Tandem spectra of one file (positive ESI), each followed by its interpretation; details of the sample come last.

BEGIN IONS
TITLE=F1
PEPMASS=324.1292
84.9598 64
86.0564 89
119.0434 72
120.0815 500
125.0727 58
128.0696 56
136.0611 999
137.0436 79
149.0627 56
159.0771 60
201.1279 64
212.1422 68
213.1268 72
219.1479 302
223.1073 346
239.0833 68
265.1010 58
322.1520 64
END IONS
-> Unknown. Retention time: 1.3 min.

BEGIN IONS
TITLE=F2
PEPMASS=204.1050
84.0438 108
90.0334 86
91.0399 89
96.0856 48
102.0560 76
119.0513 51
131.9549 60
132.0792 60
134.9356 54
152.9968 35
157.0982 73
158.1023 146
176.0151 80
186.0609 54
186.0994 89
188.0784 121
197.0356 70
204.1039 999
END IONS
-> By mass alone: 84.0438 C4H6NO+. Retention time: 2.1 min.

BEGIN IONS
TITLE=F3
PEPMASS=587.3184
86.0944 56
120.0785 61
155.0802 60 C7H11N2O2+
183.1512 50
212.1026 251 C9H14N3O3+
213.1233 286 C10H17N2O3+
217.1321 211 C13H17N2O+
229.1538 999 C11H21N2O3+
230.1550 96
302.1673 59 C8H24N5O7+
331.1768 325
332.1819 72
342.2394 62
359.1712 235 C18H23N4O4+
360.1852 80 C14H26N5O6+
456.2232 56
473.2759 82 C25H37N4O5+
587.3165 173 precursor
END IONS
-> Ion C29H43N6O7+, likely [M+H]+ of C29H42N6O7; structure open. This scan alone may not settle the call. Retention time: 2.7 min.
Chance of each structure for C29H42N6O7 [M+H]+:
  CC(C)CC(NC(=O)C1CCCN1C(=O)C(Cc1ccccc1)NC(=O)C1CCCN1C(=O)CN)C(=O)NCC(=O)O (in silico): 10%
  CCC(C)C(NC(=O)C1CCCN1C(=O)C(Cc1ccccc1)NC(=O)C1CCCN1C(=O)CN)C(=O)NCC(=O)O (in silico): 5%
  other: 85%

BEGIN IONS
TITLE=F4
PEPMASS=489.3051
86.0955 409 C5H12N+
116.0693 162 C5H10NO2+
120.0790 387
136.0745 95 C8H10NO+
167.0730 141 C12H9N+•
170.0950 94 C12H12N+
172.1119 128 C12H14N+
183.1481 147 C10H19N2O+
213.1221 184 C10H17N2O3+
217.1329 104 C13H17N2O+
229.1529 999 C11H21N2O3+
230.1575 88
233.1643 133 C14H21N2O+
245.1261 152 C14H17N2O2+
261.1567 107
263.1362 162
487.2574 136
489.3046 252 precursor
END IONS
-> Ion C26H41N4O5+, likely [M+H]+ of C26H40N4O5; structure open. Retention time: 2.8 min.

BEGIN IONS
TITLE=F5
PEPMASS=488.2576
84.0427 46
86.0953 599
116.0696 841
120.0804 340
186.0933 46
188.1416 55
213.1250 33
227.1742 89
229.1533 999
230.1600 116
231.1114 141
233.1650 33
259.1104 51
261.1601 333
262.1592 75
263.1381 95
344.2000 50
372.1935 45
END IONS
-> Ion formula probably C25H35N4O6+. The selected precursor is its M+1 isotope peak. Retention time: 2.8 min.

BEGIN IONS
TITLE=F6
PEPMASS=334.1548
86.0962 117 C5H12N+
110.0685 60
111.1127 50
120.0791 92
128.0695 70 C6H10NO2+
130.0650 999 C9H8N+
131.0696 70
132.1040 52
142.0307 113
152.0514 65
158.0388 49
159.9480 52
172.1510 45
177.1012 97 C10H13N2O+
188.0807 52 C10H10N3O+
283.0342 47
303.1137 52 C19H15N2O2+
317.1428 49
END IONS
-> Ion formula probably C20H20N3O2+. Retention time: 2.9 min.

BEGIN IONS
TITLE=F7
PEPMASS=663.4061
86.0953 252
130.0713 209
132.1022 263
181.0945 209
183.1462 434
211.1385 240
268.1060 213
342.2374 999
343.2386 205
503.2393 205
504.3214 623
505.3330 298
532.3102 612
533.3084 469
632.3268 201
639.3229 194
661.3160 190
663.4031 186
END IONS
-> By mass alone: 132.1022 C6H14NO2+, 86.0953 C5H12N+. Retention time: 3.0 min.

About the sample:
Source given for the study: Homo sapiens
Mass spectrometer: maXis
Material: culture supernatant
Method: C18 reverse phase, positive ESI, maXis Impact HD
Strain: Parabacteroides merdae CL09T00C40
Medium: brain heart infusion broth
Extract: SPE, 100% methanol elution
Setting: anaerobic
Study: HMP cultures full set
